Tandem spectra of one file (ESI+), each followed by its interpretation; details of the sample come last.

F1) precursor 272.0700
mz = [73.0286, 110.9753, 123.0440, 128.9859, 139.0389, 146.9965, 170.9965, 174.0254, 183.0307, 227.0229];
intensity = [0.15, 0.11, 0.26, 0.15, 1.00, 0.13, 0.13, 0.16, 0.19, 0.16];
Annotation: Low-mass fragments fit 73.0286 C3H5O2+. Ranked ion formulas (unconfirmed): C10H14N3O4S+ 0.29. Elutes at 1.5 min.

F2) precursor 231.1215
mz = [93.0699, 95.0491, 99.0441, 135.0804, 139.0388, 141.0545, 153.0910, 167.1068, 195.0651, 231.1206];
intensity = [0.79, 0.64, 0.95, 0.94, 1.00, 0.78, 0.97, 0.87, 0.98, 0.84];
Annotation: Low-mass fragments fit 93.0699 C7H9+. Elutes at 1.5 min.

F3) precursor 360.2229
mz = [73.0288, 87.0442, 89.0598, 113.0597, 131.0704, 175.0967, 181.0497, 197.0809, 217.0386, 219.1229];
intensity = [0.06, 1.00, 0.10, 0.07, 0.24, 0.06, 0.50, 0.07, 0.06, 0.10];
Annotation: Best ion formula, uncertain: C14H34NO9+. Estimated probability 0.58. Elutes at 1.6 min.
Annotated peaks: 73.0288 C3H5O2+ | 87.0442 C4H7O2+ | 89.0598 C4H9O2+ | 113.0597 C6H9O2+ | 131.0704 C6H11O3+ | 175.0967 C8H15O4+ | 181.0497 C9H9O4+ | 197.0809 C10H13O4+

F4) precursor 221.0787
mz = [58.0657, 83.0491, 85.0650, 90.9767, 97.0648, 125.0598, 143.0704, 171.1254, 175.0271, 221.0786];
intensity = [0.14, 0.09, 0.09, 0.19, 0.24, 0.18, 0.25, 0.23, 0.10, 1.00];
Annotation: Likely formula C10H14O4 ([M+Na]+, ion C10H14NaO4+). A better scan would help confirm this. Estimated probability 0.70. Elutes at 1.4 min.
Candidates for C10H14O4 [M+Na]+, with the chance of each: Guaifenesin, COc1ccccc1OCC(O)CO: 0.14 | none of these: 0.86
Annotated peaks: 83.0491 C5H7O+ | 85.0650 C5H9O+ | 97.0648 C6H9O+ | 125.0598 C7H9O2+ loss of C3H5NaO2 | 143.0704 C7H11O3+ loss of C3H3NaO | 221.0786 C10H14NaO4+ precursor

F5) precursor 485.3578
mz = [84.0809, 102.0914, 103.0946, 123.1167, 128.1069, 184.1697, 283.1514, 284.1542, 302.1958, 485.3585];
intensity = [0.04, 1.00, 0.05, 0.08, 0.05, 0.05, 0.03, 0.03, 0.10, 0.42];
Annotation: Likely CC1(C)CC(OC(=O)CCC(=O)OC2CC(C)(C)N(CCO)C(C)(C)C2)CC(C)(C)N1CCO (C26H48N2O6, [M+H]+). Estimated probability 0.72. Elutes at 1.5 min.
Candidates for C26H48N2O6 [M+H]+, with the chance of each: CC1(C)CC(OC(=O)CCC(=O)OC2CC(C)(C)N(CCO)C(C)(C)C2)CC(C)(C)N1CCO: 0.72 | CCON1C(C)(C)CC(OC(=O)CCC(=O)OC2CC(C)(C)N(OCC)C(C)(C)C2)CC1(C)C: 0.04 | none of these: 0.24
Annotated peaks: 102.0914 C5H12NO+ | 123.1167 C9H15+ | 128.1069 C7H14NO+ | 184.1697 C11H22NO+ | 302.1958 C15H28NO5+ | 485.3585 C26H49N2O6+ precursor

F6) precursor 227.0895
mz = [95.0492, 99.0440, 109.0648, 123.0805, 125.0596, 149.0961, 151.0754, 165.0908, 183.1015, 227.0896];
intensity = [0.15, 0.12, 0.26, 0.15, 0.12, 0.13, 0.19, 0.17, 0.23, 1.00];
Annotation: Likely formula C9H16O5 ([M+Na]+, ion C9H16NaO5+). Another ion of the same compound would help confirm this. Estimated probability 0.88. Elutes at 1.5 min.
Annotated peaks: 95.0492 C6H7O+ | 99.0440 C5H7O2+ | 109.0648 C7H9O+ | 125.0596 C7H9O2+ | 151.0754 C9H11O2+ loss of H5NaO3 | 227.0896 C9H16NaO5+ precursor

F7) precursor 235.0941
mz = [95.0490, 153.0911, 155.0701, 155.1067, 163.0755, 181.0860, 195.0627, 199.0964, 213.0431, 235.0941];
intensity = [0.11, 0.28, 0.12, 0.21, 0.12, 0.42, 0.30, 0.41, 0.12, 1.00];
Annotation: Likely formula C11H16O4 ([M+Na]+, ion C11H16NaO4+). A better scan would help confirm this. Estimated probability 0.86. Elutes at 1.4 min.
Annotated peaks: 95.0490 C6H7O+ | 153.0911 C9H13O2+ loss of C2H3NaO2 | 155.0701 C8H11O3+ loss of C3H5NaO | 155.1067 C9H15O2+ loss of C2HNaO2 | 163.0755 C10H11O2+ loss of CH5NaO2 | 181.0860 C10H13O3+ loss of CH3NaO | 195.0627 C8H12NaO4+ loss of C3H4 | 199.0964 C10H15O4+ loss of CHNa | 235.0941 C11H16NaO4+ precursor

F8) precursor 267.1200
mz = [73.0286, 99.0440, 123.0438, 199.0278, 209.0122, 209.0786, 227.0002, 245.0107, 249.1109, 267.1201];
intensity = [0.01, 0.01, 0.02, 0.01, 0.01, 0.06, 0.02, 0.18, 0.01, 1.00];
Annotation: Composition C12H20NaO5+; not identified further. A better scan would help confirm this. Elutes at 1.4 min.

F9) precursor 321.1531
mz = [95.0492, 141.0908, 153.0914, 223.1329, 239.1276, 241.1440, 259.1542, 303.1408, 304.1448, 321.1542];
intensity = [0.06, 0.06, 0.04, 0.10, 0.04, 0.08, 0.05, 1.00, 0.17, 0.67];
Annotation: Ranked ion formulas (unconfirmed): C13H22N4NaO4+ 0.18. Elutes at 1.4 min.

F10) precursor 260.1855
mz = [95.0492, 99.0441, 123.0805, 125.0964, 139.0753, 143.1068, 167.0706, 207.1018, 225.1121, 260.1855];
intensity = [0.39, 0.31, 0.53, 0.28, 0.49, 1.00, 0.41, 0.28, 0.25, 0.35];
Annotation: Composition C13H26NO4+; not identified further. A better scan would help confirm this. Estimated probability 0.96. Elutes at 1.6 min.
Annotated peaks: 95.0492 C6H7O+ | 99.0441 C5H7O2+ | 139.0753 C8H11O2+ | 143.1068 C8H15O2+ | 260.1855 C13H26NO4+ precursor

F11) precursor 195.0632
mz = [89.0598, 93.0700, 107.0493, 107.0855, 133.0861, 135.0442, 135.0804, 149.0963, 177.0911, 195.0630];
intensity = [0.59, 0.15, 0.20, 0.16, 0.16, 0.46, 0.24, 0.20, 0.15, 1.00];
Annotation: Best ion formula, uncertain: C8H12NaO4+. A better scan would help confirm this. Estimated probability 0.77. Elutes at 1.3 min.
Annotated peaks: 89.0598 C4H9O2+ | 93.0700 C7H9+ | 107.0493 C7H7O+ loss of CH5NaO3 | 135.0442 C8H7O2+ loss of H5NaO2 | 195.0630 C8H12NaO4+ precursor

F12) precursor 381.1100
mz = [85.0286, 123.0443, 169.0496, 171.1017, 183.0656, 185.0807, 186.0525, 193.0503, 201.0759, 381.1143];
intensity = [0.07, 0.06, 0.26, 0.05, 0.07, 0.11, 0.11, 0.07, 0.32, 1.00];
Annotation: Ranked ion formulas (unconfirmed): C18H22O7P+ 0.66. Top candidate: [M+H]+ of C18H21O7P. If C18H22O7P+: fragment formulas: 193.0503 C10H9O4+, 185.0807 C9H13O4+, 183.0656 C9H11O4+, 171.1017 C9H15O3+, 169.0496 C8H9O4+, 123.0443 C7H7O2+, 85.0286 C4H5O2+. Elutes at 1.7 min.

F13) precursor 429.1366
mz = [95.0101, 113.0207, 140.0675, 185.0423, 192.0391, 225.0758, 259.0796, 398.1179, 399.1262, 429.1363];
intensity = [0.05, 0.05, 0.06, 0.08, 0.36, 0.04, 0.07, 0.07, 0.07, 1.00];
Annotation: Mass differences fit CH2O to 399.1262. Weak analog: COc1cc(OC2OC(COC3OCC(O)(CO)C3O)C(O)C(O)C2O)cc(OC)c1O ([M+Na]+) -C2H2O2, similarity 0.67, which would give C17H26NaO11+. Elutes at 1.4 min.

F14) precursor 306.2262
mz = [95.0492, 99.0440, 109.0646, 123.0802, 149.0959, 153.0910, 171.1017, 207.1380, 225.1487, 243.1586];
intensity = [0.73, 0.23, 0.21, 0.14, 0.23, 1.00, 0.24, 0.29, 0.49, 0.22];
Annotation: Best ion formula, uncertain: C15H32NO5+. Estimated probability 0.69. Elutes at 1.5 min.
Annotated peaks: 95.0492 C6H7O+ | 99.0440 C5H7O2+ | 109.0646 C7H9O+ | 149.0959 C10H13O+ | 153.0910 C9H13O2+ | 207.1380 C13H19O2+ loss of C2H13NO3 | 225.1487 C13H21O3+ loss of C2H11NO2 | 243.1586 C13H23O4+ loss of C2H9NO

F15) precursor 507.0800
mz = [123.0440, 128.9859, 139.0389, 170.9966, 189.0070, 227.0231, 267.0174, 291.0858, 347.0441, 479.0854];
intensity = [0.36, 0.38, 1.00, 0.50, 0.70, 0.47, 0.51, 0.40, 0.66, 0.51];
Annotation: Likely metal adduct ion. Estimated probability 0.75. Elutes at 1.5 min.

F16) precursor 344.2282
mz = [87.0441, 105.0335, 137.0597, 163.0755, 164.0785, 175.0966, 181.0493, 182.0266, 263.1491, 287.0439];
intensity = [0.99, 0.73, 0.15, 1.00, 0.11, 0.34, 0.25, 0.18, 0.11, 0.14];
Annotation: Likely heptaethylene glycol, OCCOCCOCCOCCOCCOCCOCCO (C14H30O8, [M+NH4]+). Estimated probability 0.71. Elutes at 1.4 min.
Candidates for C14H30O8 [M+NH4]+, with the chance of each: heptaethylene glycol, OCCOCCOCCOCCOCCOCCOCCO: 0.71 | none of these: 0.29
Annotated peaks: 87.0441 C4H7O2+ | 105.0335 C7H5O+ | 137.0597 C8H9O2+ | 163.0755 C10H11O2+ | 175.0966 C8H15O4+ | 263.1491 C12H23O6+ loss of C2H11NO2

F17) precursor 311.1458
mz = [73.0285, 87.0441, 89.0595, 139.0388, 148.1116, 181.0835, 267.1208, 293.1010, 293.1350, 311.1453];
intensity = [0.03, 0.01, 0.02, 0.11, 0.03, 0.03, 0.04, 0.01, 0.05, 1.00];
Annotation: Best ion formula, uncertain: C14H24NaO6+. A better scan would help confirm this. Estimated probability 0.77. Elutes at 1.5 min.
Annotated peaks: 73.0285 C3H5O2+ | 87.0441 C4H7O2+ | 89.0595 C4H9O2+ | 139.0388 C7H7O3+ | 181.0835 C8H14NaO3+ | 267.1208 C12H20NaO5+ loss of C2H4O | 293.1350 C14H22NaO5+ loss of H2O | 311.1453 C14H24NaO6+ precursor

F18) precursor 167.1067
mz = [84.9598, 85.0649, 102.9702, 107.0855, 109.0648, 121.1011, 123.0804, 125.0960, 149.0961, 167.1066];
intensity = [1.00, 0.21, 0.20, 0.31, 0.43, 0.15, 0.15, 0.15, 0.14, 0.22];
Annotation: Likely formula C10H14O2 ([M+H]+, ion C10H15O2+). Estimated probability 0.83. Elutes at 1.5 min.
Annotated peaks: 85.0649 C5H9O+ loss of C5H6O | 107.0855 C8H11+ loss of C2H4O2 | 109.0648 C7H9O+ loss of C3H6O | 149.0961 C10H13O+ loss of H2O | 167.1066 C10H15O2+ precursor

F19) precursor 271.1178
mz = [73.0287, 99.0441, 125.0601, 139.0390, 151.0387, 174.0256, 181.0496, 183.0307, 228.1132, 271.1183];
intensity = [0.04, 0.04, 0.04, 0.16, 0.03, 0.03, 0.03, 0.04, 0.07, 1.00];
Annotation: Likely formula C13H18O6 ([M+H]+, ion C13H19O6+). A better scan would help confirm this. Estimated probability 0.76. Elutes at 1.6 min.
Candidates for C13H18O6 [M+H]+, with the chance of each: COC(=O)C1=COC(C)C(C=O)C1CC1OCCO1: 0.22 | none of these: 0.78
Annotated peaks: 73.0287 C3H5O2+ | 99.0441 C5H7O2+ | 125.0601 C7H9O2+ | 139.0390 C7H7O3+ | 151.0387 C8H7O3+ | 181.0496 C9H9O4+ loss of C4H10O2 | 271.1183 C13H19O6+ precursor

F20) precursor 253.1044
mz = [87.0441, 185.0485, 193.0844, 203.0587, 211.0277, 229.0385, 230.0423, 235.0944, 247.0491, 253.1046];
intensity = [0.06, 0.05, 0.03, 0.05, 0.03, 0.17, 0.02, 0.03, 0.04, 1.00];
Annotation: Likely formula C11H18O5 ([M+Na]+, ion C11H18NaO5+). Elutes at 1.4 min.

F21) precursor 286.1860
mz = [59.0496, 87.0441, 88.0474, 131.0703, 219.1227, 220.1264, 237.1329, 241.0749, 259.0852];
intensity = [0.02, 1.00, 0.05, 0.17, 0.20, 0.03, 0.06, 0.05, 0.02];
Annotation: Likely formula C11H24O7 ([M+NH4]+, ion C11H28NO7+). Estimated probability 0.70. Elutes at 1.4 min.
Candidates for C11H24O7 [M+NH4]+, with the chance of each: COC(O)COCCOCCOCCOCCO: 0.15 | none of these: 0.85
Annotated peaks: 87.0441 C4H7O2+ | 131.0703 C6H11O3+ | 219.1227 C10H19O5+ loss of CH9NO2 | 237.1329 C10H21O6+ loss of CH7NO

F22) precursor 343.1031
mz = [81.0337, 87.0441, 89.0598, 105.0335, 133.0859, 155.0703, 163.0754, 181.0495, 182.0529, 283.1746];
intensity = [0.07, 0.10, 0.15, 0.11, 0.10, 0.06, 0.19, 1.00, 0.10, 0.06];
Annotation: [M+H-H2O]+ of C15H20O10; a weak lead is COc1cc(C(=O)OCC2OC(O)C(O)C(O)C2O)cc(OC)c1O or something close to it. Likely class: Tannins. Estimated probability 0.55. Elutes at 1.6 min.
Candidates, with the chance of each: COc1cc(C(=O)OCC2OC(O)C(O)C(O)C2O)cc(OC)c1O as [M+H-H2O]+: 0.55 | Benzoic acid + 1O, 2MeO, O-Hex, COc1cc(C(=O)OC2OC(CO)C(O)C(O)C2O)cc(OC)c1O as [M+H-H2O]+: 0.09 | COc1cc2cc(OC)c1OC1OC(COC2=O)C(O)C(O)C1O as [M+H]+: 0.03 | none of these: 0.33
Annotated peaks: 81.0337 C5H5O+ | 87.0441 C4H7O2+ | 89.0598 C4H9O2+ | 105.0335 C7H5O+ | 133.0859 C6H13O3+ | 155.0703 C8H11O3+ | 163.0754 C10H11O2+ | 181.0495 C9H9O4+

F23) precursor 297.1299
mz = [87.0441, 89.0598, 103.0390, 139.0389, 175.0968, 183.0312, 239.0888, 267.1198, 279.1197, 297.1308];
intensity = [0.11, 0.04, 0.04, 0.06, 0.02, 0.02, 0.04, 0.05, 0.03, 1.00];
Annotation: Best ion formula, uncertain: C13H22NaO6+. A better scan would help confirm this. Estimated probability 0.73. Elutes at 1.6 min.
Annotated peaks: 87.0441 C4H7O2+ | 89.0598 C4H9O2+ | 103.0390 C4H7O3+ | 139.0389 C7H7O3+ | 175.0968 C8H15O4+ | 239.0888 C10H16NaO5+ loss of C3H6O | 267.1198 C12H20NaO5+ loss of CH2O | 279.1197 C13H20NaO5+ loss of H2O | 297.1308 C13H22NaO6+ precursor

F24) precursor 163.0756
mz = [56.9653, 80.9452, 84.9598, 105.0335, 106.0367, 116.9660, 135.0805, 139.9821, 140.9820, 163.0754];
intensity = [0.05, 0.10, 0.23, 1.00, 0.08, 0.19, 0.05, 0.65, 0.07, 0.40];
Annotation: Composition C10H11O2+; not identified further. Possibly formed in the source. Elutes at 1.4 min.

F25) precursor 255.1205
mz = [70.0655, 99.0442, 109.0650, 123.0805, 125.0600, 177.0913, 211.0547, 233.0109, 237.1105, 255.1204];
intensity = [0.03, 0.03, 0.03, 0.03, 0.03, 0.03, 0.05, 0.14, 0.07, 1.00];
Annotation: Mass differences fit H2O to 237.1105. Low-mass fragments fit 70.0655 C4H8N+. Elutes at 1.6 min.

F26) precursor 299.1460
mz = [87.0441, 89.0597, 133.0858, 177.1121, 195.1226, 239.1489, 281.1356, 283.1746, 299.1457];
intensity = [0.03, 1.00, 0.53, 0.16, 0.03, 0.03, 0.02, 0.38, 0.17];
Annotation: Likely formula C13H24O6 ([M+Na]+, ion C13H24NaO6+). A better scan would help confirm this. Estimated probability 0.86. Elutes at 1.5 min.
Annotated peaks: 89.0597 C4H9O2+ | 133.0858 C6H13O3+ | 177.1121 C8H17O4+ | 299.1457 C13H24NaO6+ precursor

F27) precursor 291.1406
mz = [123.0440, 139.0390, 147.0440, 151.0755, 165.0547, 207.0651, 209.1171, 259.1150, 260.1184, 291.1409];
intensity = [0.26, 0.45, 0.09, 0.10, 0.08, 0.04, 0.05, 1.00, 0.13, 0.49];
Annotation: Best ion formula, uncertain: C11H24NaO7+. Another ion of the same compound would help confirm this. Estimated probability 0.68. Elutes at 1.4 min.
Annotated peaks: 123.0440 C7H7O2+ | 139.0390 C7H7O3+ | 151.0755 C9H11O2+ | 259.1150 C10H20NaO6+ loss of CH4O | 291.1409 C11H24NaO7+ precursor

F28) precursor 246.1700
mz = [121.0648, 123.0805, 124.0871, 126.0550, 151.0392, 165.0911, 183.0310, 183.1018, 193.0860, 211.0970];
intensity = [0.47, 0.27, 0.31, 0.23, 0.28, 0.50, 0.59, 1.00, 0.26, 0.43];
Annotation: Best ion formula, uncertain: C12H24NO4+. Estimated probability 0.78. Elutes at 1.6 min.
Annotated peaks: 121.0648 C8H9O+ | 165.0911 C10H13O2+ loss of C2H11NO2 | 183.1018 C10H15O3+ loss of C2H9NO

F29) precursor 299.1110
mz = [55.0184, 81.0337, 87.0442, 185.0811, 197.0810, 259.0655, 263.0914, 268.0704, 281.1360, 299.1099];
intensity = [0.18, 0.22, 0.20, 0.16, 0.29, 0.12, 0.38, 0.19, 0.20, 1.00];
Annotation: Ranked ion formulas (unconfirmed): C14H19O7+ 0.56. Top candidate: [M+H]+ of C14H18O7. If C14H19O7+: peaks explained: 263.0914 C14H15O5+, 197.0810 C10H13O4+, 185.0811 C9H13O4+, 87.0442 C4H7O2+, 81.0337 C5H5O+, 55.0184 C3H3O+. Elutes at 1.7 min.

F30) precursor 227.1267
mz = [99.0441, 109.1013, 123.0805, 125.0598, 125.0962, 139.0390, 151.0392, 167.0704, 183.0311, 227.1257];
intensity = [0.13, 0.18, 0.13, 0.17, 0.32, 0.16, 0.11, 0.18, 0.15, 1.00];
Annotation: Ranked ion formulas (unconfirmed): C12H19O4+ 0.66. If C12H19O4+: fragments: 167.0704 C9H11O3+, 139.0390 C7H7O3+, 125.0598 C7H9O2+, 109.1013 C8H13+, 99.0441 C5H7O2+. Elutes at 1.6 min.

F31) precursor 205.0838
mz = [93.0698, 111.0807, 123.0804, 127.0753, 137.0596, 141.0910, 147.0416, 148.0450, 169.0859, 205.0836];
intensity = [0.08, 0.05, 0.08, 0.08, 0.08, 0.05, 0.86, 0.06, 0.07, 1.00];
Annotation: Best ion formula, uncertain: C10H14NaO3+. Estimated probability 0.65. Elutes at 1.4 min.
Candidates for C10H14O3 [M+Na]+, with the chance of each: 2,2,6-trimethyl-7,7a-dihydro-3aH-1,3-benzodioxol-4-one, CC1=CC(=O)C2OC(C)(C)OC2C1: 0.05 | 2,2-dimethyl-4,4a,8,8a-tetrahydro-1,3-benzodioxin-5-one, CC1(C)OCC2C(=O)C=CCC2O1: 0.04 | 2,2,3a-trimethyl-4,7a-dihydro-1,3-benzodioxol-5-one, CC1(C)OC2C=CC(=O)CC2(C)O1: 0.03 | none of these: 0.88
Annotated peaks: 93.0698 C7H9+ | 111.0807 C7H11O+ loss of C3H3NaO2 | 127.0753 C7H11O2+ loss of C3H3NaO | 137.0596 C8H9O2+ loss of C2H5NaO | 141.0910 C8H13O2+ loss of C2HNaO | 147.0416 C7H8NaO2+ loss of C3H6O | 169.0859 C9H13O3+ loss of CHNa | 205.0836 C10H14NaO3+ precursor

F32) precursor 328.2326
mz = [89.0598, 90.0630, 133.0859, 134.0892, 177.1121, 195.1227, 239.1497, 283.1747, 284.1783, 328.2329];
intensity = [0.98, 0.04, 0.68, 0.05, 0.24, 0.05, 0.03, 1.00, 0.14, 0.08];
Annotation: [M+NH4]+ of C14H30O7; best candidate, uncertain: CCOCCOCCOCCOCCOCCOCCO. Likely class: Organooxygen compounds. Estimated probability 0.63. Elutes at 1.6 min.
Candidates for C14H30O7 [M+NH4]+, with the chance of each: CCOCCOCCOCCOCCOCCOCCO: 0.63 | none of these: 0.37
Annotated peaks: 89.0598 C4H9O2+ | 133.0859 C6H13O3+ | 177.1121 C8H17O4+ | 195.1227 C8H19O5+ | 283.1747 C12H27O7+ loss of C2H7N | 328.2329 C14H34NO7+ precursor

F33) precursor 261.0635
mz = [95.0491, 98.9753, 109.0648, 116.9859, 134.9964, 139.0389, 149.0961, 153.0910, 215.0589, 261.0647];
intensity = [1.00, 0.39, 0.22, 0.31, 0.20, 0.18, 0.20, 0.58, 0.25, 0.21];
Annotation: Likely calcium adduct ion: CaC9H17O6+. Estimated probability 0.55. Elutes at 1.5 min.

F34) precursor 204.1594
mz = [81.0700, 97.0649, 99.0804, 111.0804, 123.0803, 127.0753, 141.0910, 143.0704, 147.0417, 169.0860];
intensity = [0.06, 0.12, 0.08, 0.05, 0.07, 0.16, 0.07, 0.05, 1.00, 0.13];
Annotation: Likely formula C10H18O3 ([M+NH4]+, ion C10H22NO3+). Some main peaks are unassigned, so the spectrum may be mixed. Elutes at 1.4 min.

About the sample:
Organism or sample type: Homo sapiens
Instrument: Q Exactive
Study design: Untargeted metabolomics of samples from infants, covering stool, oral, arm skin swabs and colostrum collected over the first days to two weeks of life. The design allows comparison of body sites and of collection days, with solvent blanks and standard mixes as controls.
Sample metadata: time: day 6; method: C18 reverse phase, positive ESI, Q Exactive; material: arm skin swab; extract: ethanol-water (9:1)
Tags: SEED, untargeted metabolomics, fecal
